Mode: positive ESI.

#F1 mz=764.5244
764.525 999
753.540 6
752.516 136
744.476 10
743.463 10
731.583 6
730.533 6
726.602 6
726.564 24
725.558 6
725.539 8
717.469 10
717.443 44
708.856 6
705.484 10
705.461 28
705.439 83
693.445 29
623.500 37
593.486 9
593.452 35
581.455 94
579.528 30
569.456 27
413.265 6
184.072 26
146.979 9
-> Tentative composition C43H75NO8P+. This scan alone may not settle the call. Retention time: 339 s.

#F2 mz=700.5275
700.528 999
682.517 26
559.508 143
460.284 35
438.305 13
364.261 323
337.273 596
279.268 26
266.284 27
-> A weak lead: PE O-34:3, C39H74NO7P, [M+H]+. Retention time: 404 s.
Peak formulas, by exact mass: m/z 266.284 C18H36N+ | m/z 279.268 C19H35O+ | m/z 337.273 C21H37O3+ | m/z 364.261 C18H39NO4P+ | m/z 460.284 C23H43NO6P+ | m/z 559.508 C37H67O3+ (loss of C2H8NO4P) | m/z 682.517 C39H73NO6P+ (loss of H2O) | m/z 700.528 C39H75NO7P+ (precursor)

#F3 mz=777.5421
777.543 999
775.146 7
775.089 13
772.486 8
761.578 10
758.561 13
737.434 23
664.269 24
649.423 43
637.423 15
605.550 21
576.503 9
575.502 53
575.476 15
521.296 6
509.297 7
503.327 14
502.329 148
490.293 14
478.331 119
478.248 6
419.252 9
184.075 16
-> A weak lead: PS 34:2, C40H74NO10P, [M+NH4]+. This scan alone may not settle the call. Retention time: 380 s.
Peak formulas, by exact mass: m/z 184.075 C12H10NO+ | m/z 478.331 C24H49NO6P+ | m/z 490.293 C24H45NO7P+ | m/z 502.329 C26H49NO6P+ | m/z 503.327 C25H48N2O6P+ | m/z 509.297 C23H46N2O8P+ | m/z 521.296 C24H46N2O8P+ | m/z 637.423 C31H62N2O9P+ (loss of C9H16O) | m/z 777.543 C40H78N2O10P+ (precursor)

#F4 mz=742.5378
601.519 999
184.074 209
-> Tentative composition C41H77NO8P+. Retention time: 393 s.
Peak formulas, by exact mass: m/z 184.074 C5H15NO4P+ | m/z 601.519 C39H69O4+ (loss of C2H8NO4P)

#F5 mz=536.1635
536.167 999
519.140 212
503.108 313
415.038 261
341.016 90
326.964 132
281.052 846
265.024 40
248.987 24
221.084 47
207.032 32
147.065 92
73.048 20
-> Reads as siloxane background ion. Retention time: 417 s.

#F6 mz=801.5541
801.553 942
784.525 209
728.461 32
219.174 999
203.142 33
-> [M+NH4]+ of C48H69N3O6; best candidate, uncertain: Irganox 3114, CC(C)(C)c1cc(Cn2c(=O)n(Cc3cc(C(C)(C)C)c(O)c(C(C)(C)C)c3)c(=O)n(Cc3cc(C(C)(C)C)c(O)c(C(C)(C)C)c3)c2=O)cc(C(C)(C)C)c1O. Likely class: Benzene and substituted derivatives. Retention time: 344 s.
Peak formulas, by exact mass: m/z 219.174 C15H23O+ | m/z 784.525 C48H70N3O6+ (loss of NH3) | m/z 801.553 C48H73N4O6+ (precursor)
Candidates for C48H69N3O6 [M+NH4]+, with the chance of each: Irganox 3114, CC(C)(C)c1cc(Cn2c(=O)n(Cc3cc(C(C)(C)C)c(O)c(C(C)(C)C)c3)c(=O)n(Cc3cc(C(C)(C)C)c(O)c(C(C)(C)C)c3)c2=O)cc(C(C)(C)C)c1O (0.65) | none of these (0.35)

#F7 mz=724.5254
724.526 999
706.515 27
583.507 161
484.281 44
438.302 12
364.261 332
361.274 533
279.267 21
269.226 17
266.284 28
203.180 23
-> A weak lead: PE O-36:5, C41H74NO7P, [M+H]+. Retention time: 402 s.
Peak formulas, by exact mass: m/z 203.180 C15H23+ | m/z 266.284 C18H36N+ | m/z 279.267 C19H35O+ | m/z 361.274 C23H37O3+ | m/z 364.261 C18H39NO4P+ | m/z 484.281 C25H43NO6P+ | m/z 583.507 C39H67O3+ (loss of C2H8NO4P) | m/z 706.515 C41H73NO6P+ (loss of H2O) | m/z 724.526 C41H75NO7P+ (precursor)

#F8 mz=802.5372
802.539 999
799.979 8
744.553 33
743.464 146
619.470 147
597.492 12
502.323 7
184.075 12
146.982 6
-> Likely the lipid PC 36:5 (C44H78NO8P, [M+Na]+). Retention time: 357 s.
Peak formulas, by exact mass: m/z 184.075 C12H10NO+ | m/z 743.464 C41H69NaO8P+ (loss of C3H9N) | m/z 802.539 C44H78NNaO8P+ (precursor)

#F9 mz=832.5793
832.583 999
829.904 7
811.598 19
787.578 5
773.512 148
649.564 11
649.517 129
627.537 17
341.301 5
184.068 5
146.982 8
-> Ion C46H84NNaO8P+, likely [M+Na]+ of C46H84NO8P; structure open. Likely class: Glycerophospholipids. Retention time: 414 s.
Peak formulas, by exact mass: m/z 146.982 C2H5NaO4P+ | m/z 773.512 C43H75NaO8P+ (loss of C3H9N) | m/z 832.583 C46H84NNaO8P+ (precursor)

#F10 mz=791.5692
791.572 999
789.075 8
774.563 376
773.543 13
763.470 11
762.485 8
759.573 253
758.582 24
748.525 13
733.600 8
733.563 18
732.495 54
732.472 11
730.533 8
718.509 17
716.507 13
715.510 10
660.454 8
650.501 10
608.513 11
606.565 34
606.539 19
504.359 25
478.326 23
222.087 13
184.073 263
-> Tentative composition C45H80N2O7P+. This ion alone may not settle the call. Retention time: 404 s.
Peak formulas, by exact mass: m/z 184.073 C5H15NO4P+ | m/z 504.359 C30H51NO3P+ | m/z 606.565 C42H72NO+ (loss of C3H8NO6P) | m/z 732.495 C42H71NO7P+ (loss of C3H9N) | m/z 733.563 C43H78N2O5P+ (loss of C2H2O2) | m/z 774.563 C45H79N2O6P+• | m/z 791.572 C45H80N2O7P+ (precursor)

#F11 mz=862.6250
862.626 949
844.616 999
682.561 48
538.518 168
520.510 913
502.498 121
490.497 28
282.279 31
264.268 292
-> A weak lead: Hex2Cer 34:1;O2, C46H87NO13, [M+H]+. Retention time: 350 s.
Peak formulas, by exact mass: m/z 264.268 C18H34N+ | m/z 502.498 C34H64NO+ | m/z 520.510 C34H66NO2+ | m/z 538.518 C34H68NO3+ | m/z 682.561 C40H76NO7+ (loss of C6H12O6) | m/z 844.616 C46H86NO12+ (loss of H2O) | m/z 862.626 C46H88NO13+ (precursor)

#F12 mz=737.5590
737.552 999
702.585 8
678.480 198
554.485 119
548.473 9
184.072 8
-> The ion is C40H79N2NaO6P+. This scan alone may not settle the call. Retention time: 343 s.

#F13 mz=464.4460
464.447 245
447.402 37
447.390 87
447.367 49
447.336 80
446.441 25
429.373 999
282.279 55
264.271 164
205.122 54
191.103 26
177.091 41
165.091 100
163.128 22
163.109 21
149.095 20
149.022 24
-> The ion is C30H58NO2+. This scan alone may not settle the call. Much of the strong signal is not assigned to this ion. Retention time: 330 s.

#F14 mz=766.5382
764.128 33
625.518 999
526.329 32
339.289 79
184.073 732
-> The ion is C43H77NO8P+. Retention time: 389 s.

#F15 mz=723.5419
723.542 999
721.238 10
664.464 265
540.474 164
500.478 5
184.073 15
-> Ion C39H77N2NaO6P+, likely [M+Na]+ of C39H77N2O6P; structure open. Retention time: 329 s.
Peak formulas, by exact mass: m/z 540.474 C34H63NNaO2+ (loss of C5H14NO4P) | m/z 664.464 C36H68NNaO6P+ (loss of C3H9N) | m/z 723.542 C39H77N2NaO6P+ (precursor)

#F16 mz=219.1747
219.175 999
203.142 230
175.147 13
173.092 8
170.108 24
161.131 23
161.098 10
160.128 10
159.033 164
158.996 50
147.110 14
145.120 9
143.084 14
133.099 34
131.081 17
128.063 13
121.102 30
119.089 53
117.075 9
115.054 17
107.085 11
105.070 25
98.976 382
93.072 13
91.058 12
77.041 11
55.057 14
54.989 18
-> The ion is C15H23O+. This scan alone may not settle the call. Retention time: 346 s.

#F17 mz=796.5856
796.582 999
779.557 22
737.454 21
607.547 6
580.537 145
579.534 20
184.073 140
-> Tentative composition C45H83NO8P+. Retention time: 381 s.
Peak formulas, by exact mass: m/z 184.073 C5H15NO4P+ | m/z 579.534 C37H71O4+ | m/z 779.557 C45H80O8P+ (loss of NH3) | m/z 796.582 C45H83NO8P+ (precursor)

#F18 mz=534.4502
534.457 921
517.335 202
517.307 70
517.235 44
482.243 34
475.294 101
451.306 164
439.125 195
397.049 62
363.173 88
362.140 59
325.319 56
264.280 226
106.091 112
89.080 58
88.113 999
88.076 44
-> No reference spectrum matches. Tentative formulas, best first: C33H60NO4+ (score 0.12, explains 30%). By mass alone: 88.113 C5H14N+. Retention time: 328 s.

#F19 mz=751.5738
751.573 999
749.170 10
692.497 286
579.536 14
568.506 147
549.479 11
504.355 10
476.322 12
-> Ion C41H81N2NaO6P+, likely [M+Na]+ of C41H81N2O6P; structure open. Retention time: 365 s.
Peak formulas, by exact mass: m/z 568.506 C36H67NNaO2+ (loss of C5H14NO4P) | m/z 692.497 C38H72NNaO6P+ (loss of C3H9N) | m/z 751.573 C41H81N2NaO6P+ (precursor)

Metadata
Species: Homo sapiens
Material: plasma
Dataset: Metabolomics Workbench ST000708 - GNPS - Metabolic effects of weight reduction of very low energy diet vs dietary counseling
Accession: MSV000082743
